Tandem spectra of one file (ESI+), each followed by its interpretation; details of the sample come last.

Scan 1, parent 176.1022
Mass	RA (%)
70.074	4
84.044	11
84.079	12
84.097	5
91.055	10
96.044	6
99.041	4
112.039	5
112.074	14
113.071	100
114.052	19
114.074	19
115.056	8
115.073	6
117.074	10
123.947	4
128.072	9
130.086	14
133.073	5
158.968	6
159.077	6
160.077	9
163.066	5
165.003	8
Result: C6H14N3O3+; most likely C6H13N3O3 as [M+H]+. No structure assigned. Likely class: Carboxylic acids and derivatives. This scan alone may not settle the call. Elutes at 17 s.
Chance of each structure for C6H13N3O3 [M+H]+: Citrulline, NC(=O)NCCCC(N)C(=O)O: 0.35; not listed: 0.65
Peak formulas, by exact mass: 84.044 C4H6NO+ (loss of C2H8N2O2); 96.044 C5H6NO+ (loss of CH8N2O2); 112.039 C5H6NO2+ (loss of CH8N2O); 113.071 C5H9N2O+ (loss of CH5NO2); 159.077 C6H11N2O3+ (loss of NH3)

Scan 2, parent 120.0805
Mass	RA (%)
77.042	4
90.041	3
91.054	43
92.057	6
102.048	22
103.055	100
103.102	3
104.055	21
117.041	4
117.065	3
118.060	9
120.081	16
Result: Composition C8H10N+; not identified further. This scan alone may not settle the call. Elutes at 27 s.
Peak formulas, by exact mass: 91.054 C7H7+ (loss of CH3N); 103.055 C8H7+ (loss of NH3); 120.081 C8H10N+ (precursor)

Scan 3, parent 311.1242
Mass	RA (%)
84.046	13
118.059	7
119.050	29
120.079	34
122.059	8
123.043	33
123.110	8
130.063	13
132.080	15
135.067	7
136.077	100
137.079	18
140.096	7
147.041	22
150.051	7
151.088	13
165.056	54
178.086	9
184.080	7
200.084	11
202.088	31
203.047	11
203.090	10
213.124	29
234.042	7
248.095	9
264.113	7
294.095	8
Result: Ion formula probably C14H19N2O6+. Elutes at 30 s.

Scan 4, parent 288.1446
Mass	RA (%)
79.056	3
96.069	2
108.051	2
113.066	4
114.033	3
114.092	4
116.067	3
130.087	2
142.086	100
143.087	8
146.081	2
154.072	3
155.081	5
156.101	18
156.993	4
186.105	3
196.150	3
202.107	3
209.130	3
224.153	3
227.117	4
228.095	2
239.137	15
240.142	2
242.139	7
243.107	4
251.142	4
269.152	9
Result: Ion formula probably C13H22NO6+. This scan alone may not settle the call. Elutes at 33 s.
Peak formulas, by exact mass: 114.092 C6H12NO+ (loss of C7H10O5); 142.086 C7H12NO2+ (loss of C6H10O4); 156.101 C8H14NO2+ (loss of C5H8O4)

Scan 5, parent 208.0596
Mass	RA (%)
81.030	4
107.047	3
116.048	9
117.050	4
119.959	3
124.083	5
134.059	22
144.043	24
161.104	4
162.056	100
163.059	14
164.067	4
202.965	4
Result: Ion formula probably C10H10NO4+. This ion alone may not settle the call. Elutes at 80 s.

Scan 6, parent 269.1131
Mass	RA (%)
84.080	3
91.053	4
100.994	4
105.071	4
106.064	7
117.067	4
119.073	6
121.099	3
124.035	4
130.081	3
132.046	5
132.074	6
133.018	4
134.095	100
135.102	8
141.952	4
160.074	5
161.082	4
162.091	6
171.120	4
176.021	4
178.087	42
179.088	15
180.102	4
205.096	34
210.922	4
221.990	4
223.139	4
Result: Composition C12H17N2O5+; not identified further. This scan alone may not settle the call. Elutes at 103 s.
Peak formulas, by exact mass: 91.053 C7H7+ (loss of C5H10N2O5); 106.064 C7H8N+ (loss of C5H9NO5); 134.095 C9H12N+ (loss of C3H5NO5); 162.091 C10H12NO+ (loss of C2H5NO4)

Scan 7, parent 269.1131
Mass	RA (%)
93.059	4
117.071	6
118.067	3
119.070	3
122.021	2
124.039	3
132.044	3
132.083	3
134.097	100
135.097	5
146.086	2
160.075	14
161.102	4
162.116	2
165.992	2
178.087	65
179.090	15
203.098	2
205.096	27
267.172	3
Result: Composition C12H17N2O5+; not identified further. This scan alone may not settle the call. Elutes at 108 s.
Peak formulas, by exact mass: 134.097 C9H12N+ (loss of C3H5NO5); 160.075 C10H10NO+ (loss of C2H7NO4); 178.087 C10H12NO2+ (loss of C2H5NO3); 205.096 C11H13N2O2+ (loss of CH2O2 + H2O)

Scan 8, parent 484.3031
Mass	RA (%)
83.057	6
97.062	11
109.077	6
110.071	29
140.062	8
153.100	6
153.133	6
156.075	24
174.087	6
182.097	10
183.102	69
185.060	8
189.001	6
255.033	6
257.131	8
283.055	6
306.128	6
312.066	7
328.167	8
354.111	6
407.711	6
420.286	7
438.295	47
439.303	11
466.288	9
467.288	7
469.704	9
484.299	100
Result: Losses from the precursor: CH2O2 + H2O to 420.286. Small ions: 174.087 C6H12N3O3+, 110.071 C5H8N3+. Elutes at 227 s.

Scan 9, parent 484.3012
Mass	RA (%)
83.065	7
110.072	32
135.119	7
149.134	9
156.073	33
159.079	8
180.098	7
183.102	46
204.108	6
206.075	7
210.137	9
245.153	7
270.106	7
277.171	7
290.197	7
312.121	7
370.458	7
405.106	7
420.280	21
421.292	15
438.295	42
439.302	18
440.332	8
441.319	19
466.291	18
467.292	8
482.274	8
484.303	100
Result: Losses from the precursor: H2O to 466.291, CH2O2 to 438.295. Elutes at 228 s.

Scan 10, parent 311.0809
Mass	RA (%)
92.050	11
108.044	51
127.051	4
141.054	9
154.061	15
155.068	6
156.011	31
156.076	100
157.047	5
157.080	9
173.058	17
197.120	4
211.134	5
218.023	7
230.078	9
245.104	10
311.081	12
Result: Likely Sulfadimethoxine, COc1cc(NS(=O)(=O)c2ccc(N)cc2)nc(OC)n1 (C12H14N4O4S, [M+H]+). Likely class: Benzene and substituted derivatives. Elutes at 231 s.
Chance of each structure for C12H14N4O4S [M+H]+: Sulfadimethoxine, COc1cc(NS(=O)(=O)c2ccc(N)cc2)nc(OC)n1: 0.78; sulphamoprine, COc1cc(OC)nc(NS(=O)(=O)c2ccc(N)cc2)n1: 0.09; Sulfadoxine, COc1ncnc(NS(=O)(=O)c2ccc(N)cc2)c1OC: 0.05; not listed: 0.08
Peak formulas, by exact mass: 92.050 C6H6N+ from *c1ccc(N)cc1; 108.044 C6H6NO+; 127.051 C5H7N2O2+ (loss of C7H8N2O2S); 141.054 C7H9O3+ (loss of C5H6N4OS); 154.061 C6H8N3O2+ from *Nc1cc(OC)nc(OC)n1; 156.011 C6H6NO2S+ from *S(=O)(=O)c1ccc(N)cc1; 156.076 C6H10N3O2+ from *Nc1cc(OC)nc(OC)n1; 173.058 C9H7N3O+•; 218.023 C6H8N3O4S+ from *S(=O)(=O)Nc1cc(OC)nc(OC)n1; 311.081 C12H15N4O4S+ (precursor)

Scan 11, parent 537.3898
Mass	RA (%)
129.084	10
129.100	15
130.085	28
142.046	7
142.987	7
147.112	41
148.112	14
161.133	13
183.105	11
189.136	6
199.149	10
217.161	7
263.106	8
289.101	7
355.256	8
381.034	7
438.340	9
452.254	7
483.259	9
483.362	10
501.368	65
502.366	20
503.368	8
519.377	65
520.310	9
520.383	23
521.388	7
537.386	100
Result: C30H53N2O6+; most likely C30H52N2O6 as [M+H]+. No structure assigned. Elutes at 241 s.

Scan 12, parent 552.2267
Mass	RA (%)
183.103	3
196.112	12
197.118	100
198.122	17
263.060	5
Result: Ion formula probably C23H38NO14+. This scan alone may not settle the call. Elutes at 244 s.

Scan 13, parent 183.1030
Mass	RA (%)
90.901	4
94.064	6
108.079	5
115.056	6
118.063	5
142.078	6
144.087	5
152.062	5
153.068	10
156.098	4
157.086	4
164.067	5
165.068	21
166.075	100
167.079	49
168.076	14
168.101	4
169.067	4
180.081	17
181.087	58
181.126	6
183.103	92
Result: Losses from the precursor: NH3 to 166.075. Elutes at 247 s.

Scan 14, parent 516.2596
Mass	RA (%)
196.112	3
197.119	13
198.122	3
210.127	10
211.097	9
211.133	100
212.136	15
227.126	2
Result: Ion formula probably C28H38NO8+. This scan alone may not settle the call. Elutes at 257 s.

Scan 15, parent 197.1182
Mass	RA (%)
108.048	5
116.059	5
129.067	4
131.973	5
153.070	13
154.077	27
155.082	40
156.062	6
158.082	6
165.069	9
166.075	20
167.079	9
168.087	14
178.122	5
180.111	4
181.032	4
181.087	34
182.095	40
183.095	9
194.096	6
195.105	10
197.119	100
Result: Losses from the precursor: CH5N to 166.075. Small ions: 153.070 C12H9+. Elutes at 275 s.

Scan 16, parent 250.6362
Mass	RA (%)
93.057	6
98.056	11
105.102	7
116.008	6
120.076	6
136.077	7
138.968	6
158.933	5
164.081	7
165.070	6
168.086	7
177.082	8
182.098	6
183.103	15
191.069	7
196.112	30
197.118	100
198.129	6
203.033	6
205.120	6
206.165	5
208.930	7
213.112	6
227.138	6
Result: Not annotated. Elutes at 285 s.

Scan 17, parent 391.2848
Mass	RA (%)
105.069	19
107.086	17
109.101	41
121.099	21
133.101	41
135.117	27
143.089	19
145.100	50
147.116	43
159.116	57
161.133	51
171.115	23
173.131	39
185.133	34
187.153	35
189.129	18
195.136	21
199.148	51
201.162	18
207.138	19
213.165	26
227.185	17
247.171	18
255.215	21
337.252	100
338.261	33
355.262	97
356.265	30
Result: C24H39O4+; most likely C24H38O4 as [M+H]+. No structure assigned. Likely class: Steroids and steroid derivatives. Elutes at 291 s.
Chance of each structure for C24H38O4 [M+H]+: 3beta,6beta-Dihydroxychol-4-en-24-oic Acid, CC(CCC(=O)O)C1CCC2C3CC(O)C4=CC(O)CCC4(C)C3CCC12C: 0.06; 3beta,7beta-Dihydroxychol-5-en-24-oic Acid, CC(CCC(=O)O)C1CCC2C3C(O)C=C4CC(O)CCC4(C)C3CCC12C: 0.06; not listed: 0.88
Peak formulas, by exact mass: 105.069 C8H9+; 107.086 C8H11+; 109.101 C8H13+; 133.101 C10H13+; 135.117 C10H15+; 145.100 C11H13+; 147.116 C11H15+; 159.116 C12H15+; 161.133 C12H17+; 173.131 C13H17+; 199.148 C15H19+ (loss of C9H20O4); 337.252 C24H33O+ (loss of 3 H2O); 355.262 C24H35O2+ (loss of 2 H2O)

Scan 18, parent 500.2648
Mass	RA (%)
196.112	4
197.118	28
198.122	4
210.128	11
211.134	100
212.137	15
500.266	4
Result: Ion formula probably C28H38NO7+. This scan alone may not settle the call. Elutes at 304 s.

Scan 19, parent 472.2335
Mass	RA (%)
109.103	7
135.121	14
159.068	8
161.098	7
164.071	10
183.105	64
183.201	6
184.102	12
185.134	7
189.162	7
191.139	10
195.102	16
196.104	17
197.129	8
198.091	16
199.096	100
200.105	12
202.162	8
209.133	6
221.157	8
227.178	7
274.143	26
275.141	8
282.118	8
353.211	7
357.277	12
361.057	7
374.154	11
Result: No confident match or formula. Elutes at 310 s.

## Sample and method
Species: Mus musculus
Instrument: impact
Method: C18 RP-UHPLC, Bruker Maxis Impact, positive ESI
Extract: methanol-water (1:1)
Material: caecum tissue
Health: healthy
Project: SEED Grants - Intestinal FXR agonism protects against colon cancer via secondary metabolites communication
Tags: SEED Grants, Mouse, GNPS, Metabolomics
MassIVE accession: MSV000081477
